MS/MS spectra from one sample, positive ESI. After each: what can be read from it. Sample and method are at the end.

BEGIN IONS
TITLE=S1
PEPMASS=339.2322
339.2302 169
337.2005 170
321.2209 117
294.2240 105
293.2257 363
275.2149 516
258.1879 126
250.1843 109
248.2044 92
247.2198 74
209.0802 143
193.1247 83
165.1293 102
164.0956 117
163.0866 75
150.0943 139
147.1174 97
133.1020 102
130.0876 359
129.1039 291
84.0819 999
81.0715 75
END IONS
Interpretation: Mass differences fit H2O to 321.2209, CH2O2 to 293.2257, CH2O2 + H2O to 275.2149. By mass alone: 147.1174 C11H15+, 133.1020 C10H13+, 84.0819 C5H10N+. Retention time: 4.7 min.

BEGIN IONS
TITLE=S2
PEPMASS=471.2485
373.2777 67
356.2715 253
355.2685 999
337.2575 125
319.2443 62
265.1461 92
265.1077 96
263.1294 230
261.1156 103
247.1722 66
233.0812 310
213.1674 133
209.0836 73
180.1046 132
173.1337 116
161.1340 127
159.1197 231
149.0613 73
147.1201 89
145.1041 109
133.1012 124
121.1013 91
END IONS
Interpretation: By mass alone: 133.1012 C10H13+, 121.1013 C9H13+. Retention time: 4.2 min.

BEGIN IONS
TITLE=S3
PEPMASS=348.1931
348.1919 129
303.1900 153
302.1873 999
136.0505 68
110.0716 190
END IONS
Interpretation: Tentative composition C18H26N3O4+. Retention time: 4.8 min.
Annotated peaks: 348.1919: C18H26N3O4+ (precursor); 302.1873: C17H24N3O2+ (CH2O2 lost); 136.0505: C6H6N3O+; 110.0716: C5H8N3+

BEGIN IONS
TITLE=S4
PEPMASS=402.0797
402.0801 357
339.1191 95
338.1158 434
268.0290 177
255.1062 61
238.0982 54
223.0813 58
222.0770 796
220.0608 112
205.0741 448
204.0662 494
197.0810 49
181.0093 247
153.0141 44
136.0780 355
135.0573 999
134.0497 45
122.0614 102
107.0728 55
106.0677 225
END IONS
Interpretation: Ranked ion formulas (unconfirmed): C15H20N3O6S2+ (score 0.17, explains 93%). Retention time: 4.3 min.

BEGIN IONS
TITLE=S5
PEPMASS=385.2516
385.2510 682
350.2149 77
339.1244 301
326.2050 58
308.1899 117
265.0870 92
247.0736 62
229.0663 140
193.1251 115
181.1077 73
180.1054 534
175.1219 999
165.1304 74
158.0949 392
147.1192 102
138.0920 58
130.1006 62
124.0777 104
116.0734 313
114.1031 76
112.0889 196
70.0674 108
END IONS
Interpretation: By mass alone: 138.0920 C8H12NO+. Ranked ion formulas (unconfirmed): C20H37N2O3S+ (score 0.45, explains 57%). Retention time: 4.5 min.

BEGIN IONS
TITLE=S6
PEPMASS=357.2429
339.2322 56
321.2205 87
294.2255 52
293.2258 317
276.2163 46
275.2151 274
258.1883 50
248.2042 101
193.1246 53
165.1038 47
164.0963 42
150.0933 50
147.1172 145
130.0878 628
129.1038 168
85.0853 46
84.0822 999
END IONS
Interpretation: Mass differences fit CH2O2 + H2O to 293.2258. By mass alone: 147.1172 C11H15+. Retention time: 4.7 min.

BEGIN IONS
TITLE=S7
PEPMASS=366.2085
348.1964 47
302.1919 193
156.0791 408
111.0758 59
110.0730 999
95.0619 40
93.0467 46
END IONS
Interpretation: Mass differences fit CH2O2 + H2O to 302.1919. Ranked ion formulas (unconfirmed): C20H32NO3S+ (score 0.32, explains 71%). Retention time: 4.4 min.

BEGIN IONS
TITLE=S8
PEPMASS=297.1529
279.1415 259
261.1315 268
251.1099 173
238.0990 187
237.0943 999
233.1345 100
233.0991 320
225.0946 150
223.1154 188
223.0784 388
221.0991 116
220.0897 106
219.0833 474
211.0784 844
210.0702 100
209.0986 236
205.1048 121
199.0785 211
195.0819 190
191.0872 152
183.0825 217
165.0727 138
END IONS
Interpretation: Likely metal adduct ion. Retention time: 4.1 min.

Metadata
Sample origin: Homo sapiens
Instrument: maXis
Preparation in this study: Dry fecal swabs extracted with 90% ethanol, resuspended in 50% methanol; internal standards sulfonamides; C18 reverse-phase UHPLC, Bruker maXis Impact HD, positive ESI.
This injection: extract: 90% ethanol, resuspended in 50% methanol; material: feces (swab extract); method: C18 RP-UHPLC, positive ESI, Bruker maXis Impact HD
Project: feeding study
Tags: human, fecal, swab wash test
Accession: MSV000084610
